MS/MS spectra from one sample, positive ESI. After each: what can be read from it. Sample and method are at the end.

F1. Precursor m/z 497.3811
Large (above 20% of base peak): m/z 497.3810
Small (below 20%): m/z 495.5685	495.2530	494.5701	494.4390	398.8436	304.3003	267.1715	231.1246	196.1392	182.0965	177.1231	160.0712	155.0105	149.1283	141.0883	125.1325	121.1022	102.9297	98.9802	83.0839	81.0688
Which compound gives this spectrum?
Fragments with one fitting formula: 125.1325 C9H17+, 83.0839 C6H11+, 81.0688 C6H9+. Retention time: 517 s.

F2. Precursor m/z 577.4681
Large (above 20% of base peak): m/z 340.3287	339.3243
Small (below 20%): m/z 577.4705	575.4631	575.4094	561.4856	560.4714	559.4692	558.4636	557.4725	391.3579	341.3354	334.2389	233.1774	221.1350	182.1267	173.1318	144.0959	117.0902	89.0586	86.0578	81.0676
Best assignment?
C32H65O8+; most likely C32H64O8 as [M+H]+. No structure assigned. Retention time: 518 s.
Peak formulas, by exact mass: 117.0902 C6H13O2+; 221.1350 C10H21O5+; 339.3243 C22H43O2+
Candidates for C32H64O8 [M+H]+, with the chance of each: 0.11 CCCCCCCCCCCCCCCCCC(=O)OCCCCOCCOCCOCCOCCOCCO; 0.10 CCCCCCCCCCCCCCCCCCCC(=O)OCCOCCOCCOCCOCCOCCO (in silico); 0.79 not listed

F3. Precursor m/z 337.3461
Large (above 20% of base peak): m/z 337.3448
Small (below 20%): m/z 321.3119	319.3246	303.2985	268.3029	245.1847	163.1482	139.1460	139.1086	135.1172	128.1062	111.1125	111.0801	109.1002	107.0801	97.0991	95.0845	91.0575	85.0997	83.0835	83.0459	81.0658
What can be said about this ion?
Best ion formula, uncertain: C23H45O+. Retention time: 519 s.

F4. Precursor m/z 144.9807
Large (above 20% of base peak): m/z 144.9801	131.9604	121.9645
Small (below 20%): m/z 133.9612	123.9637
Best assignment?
Reads as inorganic or metal-containing ion. Retention time: 519 s.

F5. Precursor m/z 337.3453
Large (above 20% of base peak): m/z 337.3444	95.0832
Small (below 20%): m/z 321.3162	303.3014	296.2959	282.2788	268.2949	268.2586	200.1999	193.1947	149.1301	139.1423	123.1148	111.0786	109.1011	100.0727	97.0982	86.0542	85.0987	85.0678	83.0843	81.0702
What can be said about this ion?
Best ion formula, uncertain: C23H45O+. Retention time: 520 s.

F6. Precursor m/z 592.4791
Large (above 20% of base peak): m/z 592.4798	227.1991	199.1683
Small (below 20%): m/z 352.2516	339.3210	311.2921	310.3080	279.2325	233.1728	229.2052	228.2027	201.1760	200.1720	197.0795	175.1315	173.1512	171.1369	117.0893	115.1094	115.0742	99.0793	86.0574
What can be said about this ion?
Best ion formula, uncertain: C32H66NO8+. Another ion of the same compound would help confirm this. Retention time: 521 s.
Peak formulas, by exact mass: 117.0893 C6H13O2+; 173.1512 C10H21O2+; 199.1683 C12H23O2+; 227.1991 C14H27O2+; 311.2921 C20H39O2+; 339.3210 C22H43O2+; 592.4798 C32H66NO8+ (precursor)

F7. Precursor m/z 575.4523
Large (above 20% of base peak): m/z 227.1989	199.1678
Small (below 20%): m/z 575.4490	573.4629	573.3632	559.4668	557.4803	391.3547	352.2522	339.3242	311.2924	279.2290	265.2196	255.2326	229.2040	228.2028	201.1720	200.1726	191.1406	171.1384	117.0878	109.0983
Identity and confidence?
Likely CCCCCCCCCCCC(=O)OCCOCCOCCOCCOCCOC(=O)CCCCCCCCC or a close isomer (C32H62O8, [M+H]+). Retention time: 521 s.
Peak formulas, by exact mass: 199.1678 C12H23O2+; 227.1989 C14H27O2+; 311.2924 C20H39O2+; 575.4490 C32H63O8+ (precursor)
Candidates for C32H62O8 [M+H]+, with the chance of each: 0.71 CCCCCCCCCCCC(=O)OCCOCCOCCOCCOCCOC(=O)CCCCCCCCC; 0.29 not listed

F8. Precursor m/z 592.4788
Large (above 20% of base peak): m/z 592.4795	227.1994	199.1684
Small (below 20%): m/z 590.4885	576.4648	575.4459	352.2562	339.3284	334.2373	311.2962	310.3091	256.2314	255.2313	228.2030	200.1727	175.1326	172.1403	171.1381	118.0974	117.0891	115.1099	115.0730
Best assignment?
Best ion formula, uncertain: C32H66NO8+. Another ion of the same compound would help confirm this. Retention time: 521 s.
Peak formulas, by exact mass: 117.0891 C6H13O2+; 199.1684 C12H23O2+; 227.1994 C14H27O2+; 255.2313 C16H31O2+; 592.4795 C32H66NO8+ (precursor)

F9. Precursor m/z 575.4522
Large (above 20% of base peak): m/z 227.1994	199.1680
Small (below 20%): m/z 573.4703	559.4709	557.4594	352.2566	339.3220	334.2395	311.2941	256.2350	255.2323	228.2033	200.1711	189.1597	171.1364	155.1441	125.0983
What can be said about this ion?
Likely CCCCCCCCCCCC(=O)OCCOCCOCCOCCOCCOC(=O)CCCCCCCCC or a close isomer (C32H62O8, [M+H]+). Retention time: 522 s.
Peak formulas, by exact mass: 171.1364 C10H19O2+; 199.1680 C12H23O2+; 227.1994 C14H27O2+
Candidates for C32H62O8 [M+H]+, with the chance of each: 0.71 CCCCCCCCCCCC(=O)OCCOCCOCCOCCOCCOC(=O)CCCCCCCCC; 0.29 not listed

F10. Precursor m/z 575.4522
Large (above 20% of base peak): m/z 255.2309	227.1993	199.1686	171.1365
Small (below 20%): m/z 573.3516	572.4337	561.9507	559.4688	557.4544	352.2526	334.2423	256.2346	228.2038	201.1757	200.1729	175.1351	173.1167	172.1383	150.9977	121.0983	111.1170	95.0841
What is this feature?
[M+H]+ of C32H62O8; a weak lead is CCCCCCCCCCCC(=O)OCCOCCOCCOCCOCCOC(=O)CCCCCCCCC or something close to it. Retention time: 522 s.
Peak formulas, by exact mass: 171.1365 C10H19O2+; 199.1686 C12H23O2+; 227.1993 C14H27O2+; 255.2309 C16H31O2+
Candidates for C32H62O8 [M+H]+, with the chance of each: 0.70 CCCCCCCCCCCC(=O)OCCOCCOCCOCCOCCOC(=O)CCCCCCCCC; 0.30 not listed

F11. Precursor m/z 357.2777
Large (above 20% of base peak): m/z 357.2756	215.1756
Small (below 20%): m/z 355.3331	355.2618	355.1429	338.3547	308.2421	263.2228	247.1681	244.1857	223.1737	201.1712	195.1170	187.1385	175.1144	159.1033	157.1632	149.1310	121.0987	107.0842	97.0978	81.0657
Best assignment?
Best ion formula, uncertain: C24H37O2+. Retention time: 523 s.

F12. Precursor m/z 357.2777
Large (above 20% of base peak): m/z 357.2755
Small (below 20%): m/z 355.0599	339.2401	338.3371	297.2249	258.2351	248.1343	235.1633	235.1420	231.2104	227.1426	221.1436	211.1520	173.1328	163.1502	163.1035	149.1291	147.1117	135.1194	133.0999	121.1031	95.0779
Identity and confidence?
Best ion formula, uncertain: C24H37O2+. Retention time: 524 s.

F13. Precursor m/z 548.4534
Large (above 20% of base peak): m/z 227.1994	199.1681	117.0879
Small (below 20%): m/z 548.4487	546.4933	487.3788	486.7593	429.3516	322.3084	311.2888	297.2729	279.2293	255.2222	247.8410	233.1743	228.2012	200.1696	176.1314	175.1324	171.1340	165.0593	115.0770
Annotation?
The ion is C30H62NO7+. This scan alone may not settle the call. Retention time: 525 s.
Peak formulas, by exact mass: 175.1324 C9H19O3+; 199.1681 C12H23O2+; 227.1994 C14H27O2+; 548.4487 C30H62NO7+ (precursor)

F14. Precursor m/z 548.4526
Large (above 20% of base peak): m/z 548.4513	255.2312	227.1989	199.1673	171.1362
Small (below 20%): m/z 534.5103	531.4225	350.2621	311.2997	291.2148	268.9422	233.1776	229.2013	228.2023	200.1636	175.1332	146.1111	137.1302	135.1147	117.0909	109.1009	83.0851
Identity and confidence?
The ion is C30H62NO7+. This scan alone may not settle the call. Retention time: 526 s.
Peak formulas, by exact mass: 83.0851 C6H11+; 109.1009 C8H13+; 117.0909 C6H13O2+; 137.1302 C10H17+; 171.1362 C10H19O2+; 199.1673 C12H23O2+; 227.1989 C14H27O2+; 255.2312 C16H31O2+; 291.2148 C15H31O5+; 531.4225 C30H59O7+ (loss of NH3); 548.4513 C30H62NO7+ (precursor)

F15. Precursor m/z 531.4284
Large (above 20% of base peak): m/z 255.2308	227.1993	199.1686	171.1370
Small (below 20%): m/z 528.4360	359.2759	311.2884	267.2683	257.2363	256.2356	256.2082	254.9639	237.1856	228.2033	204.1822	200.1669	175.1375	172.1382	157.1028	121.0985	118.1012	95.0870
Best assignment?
Best ion formula, uncertain: C30H59O7+. Retention time: 527 s.
Peak formulas, by exact mass: 171.1370 C10H19O2+; 199.1686 C12H23O2+; 227.1993 C14H27O2+; 255.2308 C16H31O2+; 359.2759 C20H39O5+

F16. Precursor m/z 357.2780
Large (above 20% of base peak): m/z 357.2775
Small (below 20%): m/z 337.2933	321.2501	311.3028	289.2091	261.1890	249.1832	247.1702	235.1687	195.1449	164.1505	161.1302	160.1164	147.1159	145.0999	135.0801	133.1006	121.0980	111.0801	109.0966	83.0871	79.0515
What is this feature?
Best ion formula, uncertain: C24H37O2+. Retention time: 528 s.

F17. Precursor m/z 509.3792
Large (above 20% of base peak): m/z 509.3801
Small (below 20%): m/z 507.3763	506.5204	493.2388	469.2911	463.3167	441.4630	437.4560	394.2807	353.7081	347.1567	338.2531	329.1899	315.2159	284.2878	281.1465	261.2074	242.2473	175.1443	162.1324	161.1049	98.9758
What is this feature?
Best ion formula, uncertain: C30H53O6+. This scan alone may not settle the call. Retention time: 530 s.

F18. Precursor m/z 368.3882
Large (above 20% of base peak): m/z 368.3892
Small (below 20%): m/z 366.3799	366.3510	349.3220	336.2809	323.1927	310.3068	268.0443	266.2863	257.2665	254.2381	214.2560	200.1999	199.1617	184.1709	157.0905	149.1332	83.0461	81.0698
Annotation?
Best ion formula, uncertain: C24H50NO+. This scan alone may not settle the call. Retention time: 532 s.

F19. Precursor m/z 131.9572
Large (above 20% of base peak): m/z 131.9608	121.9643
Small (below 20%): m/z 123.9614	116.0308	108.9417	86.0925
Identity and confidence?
Reads as inorganic or metal-containing ion. This scan alone may not settle the call. Retention time: 532 s.

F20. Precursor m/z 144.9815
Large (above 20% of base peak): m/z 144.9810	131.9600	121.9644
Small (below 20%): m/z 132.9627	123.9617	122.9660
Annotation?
Reads as inorganic or metal-containing ion. Retention time: 532 s.

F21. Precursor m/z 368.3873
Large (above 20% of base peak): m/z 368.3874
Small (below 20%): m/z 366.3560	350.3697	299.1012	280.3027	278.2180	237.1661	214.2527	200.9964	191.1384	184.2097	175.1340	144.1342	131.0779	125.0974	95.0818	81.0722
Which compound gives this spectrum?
Best ion formula, uncertain: C24H50NO+. Retention time: 533 s.

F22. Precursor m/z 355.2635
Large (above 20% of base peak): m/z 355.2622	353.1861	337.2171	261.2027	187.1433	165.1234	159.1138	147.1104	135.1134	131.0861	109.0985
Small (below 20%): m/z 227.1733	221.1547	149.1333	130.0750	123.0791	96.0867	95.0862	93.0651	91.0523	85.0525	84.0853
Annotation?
Best ion formula, uncertain: C24H35O2+. Much of the strong signal is not assigned to this ion. Retention time: 533 s.

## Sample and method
Organism or sample type: Homo sapiens
Mass spectrometer: maXis impact HD
Sample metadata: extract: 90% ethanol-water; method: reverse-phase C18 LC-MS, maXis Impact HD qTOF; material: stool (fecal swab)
Study: American Gut Phase 1 - Metabolomics
Tags: human, stool, fecal, metabolome
